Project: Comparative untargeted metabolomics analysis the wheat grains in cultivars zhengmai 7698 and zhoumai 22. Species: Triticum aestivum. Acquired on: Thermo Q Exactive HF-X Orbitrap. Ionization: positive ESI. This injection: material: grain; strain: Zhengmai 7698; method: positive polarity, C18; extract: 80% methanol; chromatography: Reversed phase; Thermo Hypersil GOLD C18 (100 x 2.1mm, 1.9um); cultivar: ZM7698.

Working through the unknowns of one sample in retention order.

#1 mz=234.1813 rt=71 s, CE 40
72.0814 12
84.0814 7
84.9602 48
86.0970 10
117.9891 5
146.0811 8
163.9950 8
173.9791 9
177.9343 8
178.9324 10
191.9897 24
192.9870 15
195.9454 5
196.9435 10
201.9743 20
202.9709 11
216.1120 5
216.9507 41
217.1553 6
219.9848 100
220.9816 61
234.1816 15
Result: Best ion formula, uncertain: C10H24N3O3+. This spectrum alone may not be enough to confirm it. Much of the strong signal is not assigned to this ion. The spectrum may be mixed.

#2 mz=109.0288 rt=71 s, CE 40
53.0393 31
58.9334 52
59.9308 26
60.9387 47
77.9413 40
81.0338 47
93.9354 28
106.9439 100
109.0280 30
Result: Best ion formula, uncertain: C6H5O2+. May be an in-source fragment. Much of the strong signal is not assigned to this ion. The spectrum may be mixed.

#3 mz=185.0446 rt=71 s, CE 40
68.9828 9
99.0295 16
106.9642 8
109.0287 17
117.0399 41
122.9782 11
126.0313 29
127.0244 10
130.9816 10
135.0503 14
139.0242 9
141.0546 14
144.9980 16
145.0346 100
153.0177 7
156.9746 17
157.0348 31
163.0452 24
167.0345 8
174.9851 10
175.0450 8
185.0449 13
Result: Best ion formula, uncertain: C8H9O5+. Much of the strong signal is not assigned to this ion. The spectrum may be mixed.

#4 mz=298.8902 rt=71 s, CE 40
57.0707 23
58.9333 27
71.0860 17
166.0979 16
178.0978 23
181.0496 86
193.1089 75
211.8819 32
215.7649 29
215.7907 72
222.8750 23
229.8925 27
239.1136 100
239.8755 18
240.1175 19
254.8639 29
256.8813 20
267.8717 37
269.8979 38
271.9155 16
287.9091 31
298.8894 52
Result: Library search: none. No confident formula. Fragments with one fitting formula: 71.0860 C5H11+, 57.0707 C4H9+. The spectrum may be mixed.

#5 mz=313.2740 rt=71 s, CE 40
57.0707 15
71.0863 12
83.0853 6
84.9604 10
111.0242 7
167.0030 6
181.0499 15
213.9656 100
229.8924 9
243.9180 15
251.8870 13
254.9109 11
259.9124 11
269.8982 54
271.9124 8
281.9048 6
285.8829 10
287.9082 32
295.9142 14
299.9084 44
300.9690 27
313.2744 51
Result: Ion formula C19H37O3+; adduct and structure open. A better scan would help confirm this. Much of the strong signal is not assigned to this ion. The spectrum may be mixed.

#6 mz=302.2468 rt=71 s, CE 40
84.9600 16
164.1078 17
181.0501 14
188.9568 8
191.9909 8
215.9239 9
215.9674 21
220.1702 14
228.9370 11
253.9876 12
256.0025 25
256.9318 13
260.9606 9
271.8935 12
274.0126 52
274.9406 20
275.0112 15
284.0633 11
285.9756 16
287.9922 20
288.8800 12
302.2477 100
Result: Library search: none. No confident formula. Fragments with one fitting formula: 164.1078 C10H14NO+. The spectrum may be mixed.

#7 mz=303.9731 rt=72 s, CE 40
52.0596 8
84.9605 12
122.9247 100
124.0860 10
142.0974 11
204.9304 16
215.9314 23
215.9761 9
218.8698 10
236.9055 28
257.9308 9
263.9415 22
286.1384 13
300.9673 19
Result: Likely inorganic or metal-containing ion. Confidence 0.65.

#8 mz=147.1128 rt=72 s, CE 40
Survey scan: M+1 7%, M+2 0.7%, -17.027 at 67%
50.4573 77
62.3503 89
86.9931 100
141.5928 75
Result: Ion formula C6H15N2O2+; adduct and structure open. A better scan would help confirm this. Much of the strong signal is not assigned to this ion.

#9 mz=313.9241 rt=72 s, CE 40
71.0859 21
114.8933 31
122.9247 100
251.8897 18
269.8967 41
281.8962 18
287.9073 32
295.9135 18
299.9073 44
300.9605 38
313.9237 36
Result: Likely inorganic or metal-containing ion. Confidence 0.65. The spectrum may be mixed.

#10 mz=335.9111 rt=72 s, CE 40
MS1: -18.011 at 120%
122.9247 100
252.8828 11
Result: Likely inorganic or metal-containing ion. A better scan would help confirm this. Confidence 0.78.

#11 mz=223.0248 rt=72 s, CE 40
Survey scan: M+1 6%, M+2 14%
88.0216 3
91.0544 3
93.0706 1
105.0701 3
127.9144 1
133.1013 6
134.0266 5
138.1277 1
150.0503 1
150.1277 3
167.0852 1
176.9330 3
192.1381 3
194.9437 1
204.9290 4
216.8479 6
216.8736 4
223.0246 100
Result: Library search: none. No confident formula.

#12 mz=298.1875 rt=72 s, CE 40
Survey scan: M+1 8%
57.9357 2
81.0454 3
121.0074 2
122.0710 2
124.9221 3
133.0764 6 C8H9N2+
148.0869 13 C8H10N3+
161.0714 4
165.0902 11 C8H11N3O+•
165.9340 2
166.0974 23 C8H12N3O+
176.0823 3
178.0978 19 C9H12N3O+
193.1087 80 C9H13N4O+
193.1291 3
194.0932 8 C9H12N3O2+
194.1114 5
195.1245 4
214.9801 27
239.1139 100 C10H15N4O3+
240.1179 5
298.1877 56 C13H24N5O3+ precursor
Result: Best ion formula, uncertain: C13H24N5O3+. Class: Carboxylic acids and derivatives. Confidence 0.76.
Structure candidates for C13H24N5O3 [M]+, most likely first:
Diphthamide, C[N+](C)(C)C(CCc1nc(CC(N)C(=O)O)c[nH]1)C(N)=O, p=26%
none of these, p=74%

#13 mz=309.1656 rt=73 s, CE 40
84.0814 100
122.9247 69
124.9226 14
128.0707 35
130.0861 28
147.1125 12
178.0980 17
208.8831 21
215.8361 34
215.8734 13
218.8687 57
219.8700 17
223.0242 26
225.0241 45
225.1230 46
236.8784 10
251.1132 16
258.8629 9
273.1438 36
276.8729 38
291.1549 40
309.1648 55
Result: Likely formula C12H24N2O7 ([M+H]+, ion C12H25N2O7+). The spectrum may be mixed.

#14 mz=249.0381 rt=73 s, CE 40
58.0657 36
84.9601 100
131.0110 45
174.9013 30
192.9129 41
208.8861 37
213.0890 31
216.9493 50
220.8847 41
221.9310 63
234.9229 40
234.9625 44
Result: Likely inorganic or metal-containing ion. Confidence 0.80.

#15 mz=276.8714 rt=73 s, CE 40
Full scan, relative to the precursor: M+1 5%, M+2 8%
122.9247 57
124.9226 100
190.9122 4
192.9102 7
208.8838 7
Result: Likely inorganic or metal-containing ion. Confidence 0.80.

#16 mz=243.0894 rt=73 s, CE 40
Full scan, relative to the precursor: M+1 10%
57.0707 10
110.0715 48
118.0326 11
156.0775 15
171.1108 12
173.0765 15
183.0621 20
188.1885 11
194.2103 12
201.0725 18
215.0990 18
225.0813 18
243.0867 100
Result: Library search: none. No confident formula. Fragments with one fitting formula: 110.0715 C5H8N3+, 57.0707 C4H9+.

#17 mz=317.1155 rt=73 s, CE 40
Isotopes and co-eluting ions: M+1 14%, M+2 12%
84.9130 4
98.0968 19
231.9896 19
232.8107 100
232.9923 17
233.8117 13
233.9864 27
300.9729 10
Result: Best ion formula, uncertain: C16H22KO4+. This ion alone may not settle the call. Much of the strong signal is not assigned to this ion.

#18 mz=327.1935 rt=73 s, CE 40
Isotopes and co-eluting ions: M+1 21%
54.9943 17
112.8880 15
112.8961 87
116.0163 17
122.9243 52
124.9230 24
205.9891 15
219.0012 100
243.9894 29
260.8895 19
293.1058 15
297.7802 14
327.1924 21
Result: Best ion formula, uncertain: C16H32KO4+. This ion alone may not settle the call. Much of the strong signal is not assigned to this ion.

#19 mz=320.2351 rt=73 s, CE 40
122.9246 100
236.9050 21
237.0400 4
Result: Ion formula C18H35KNO+; adduct and structure open. This ion alone may not settle the call. Much of the strong signal is not assigned to this ion. The spectrum may be mixed.

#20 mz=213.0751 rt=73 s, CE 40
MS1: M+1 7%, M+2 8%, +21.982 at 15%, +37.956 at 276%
110.0715 18 C5H8N3+
138.0667 3
139.0389 3
154.0623 19
156.0772 4 C6H10N3O2+
181.0495 18 C5H10KN4O+
188.1960 2
195.0650 16 C6H12KN4O+
195.0856 3
196.0280 5
196.0485 89 C6H11KN3O2+
213.0754 100 C6H14KN4O2+ precursor
Result: [M+K]+ of C6H14N4O2; best candidate, uncertain: Arginine, NC(N)=NCCCC(N)C(=O)O. Class: Carboxylic acids and derivatives. This ion alone may not settle the call. Confidence 0.65.

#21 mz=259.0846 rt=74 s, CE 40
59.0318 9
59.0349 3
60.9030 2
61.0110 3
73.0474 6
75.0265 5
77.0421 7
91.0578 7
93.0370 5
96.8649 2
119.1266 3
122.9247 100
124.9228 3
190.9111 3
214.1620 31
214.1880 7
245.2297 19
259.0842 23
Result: Ion formula C12H16KN2O2+; adduct and structure open. This ion alone may not settle the call. Much of the strong signal is not assigned to this ion. The spectrum may be mixed.

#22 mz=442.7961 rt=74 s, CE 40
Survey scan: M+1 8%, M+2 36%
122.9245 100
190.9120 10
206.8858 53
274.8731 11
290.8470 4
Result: Likely inorganic or metal-containing ion. Confidence 0.80.
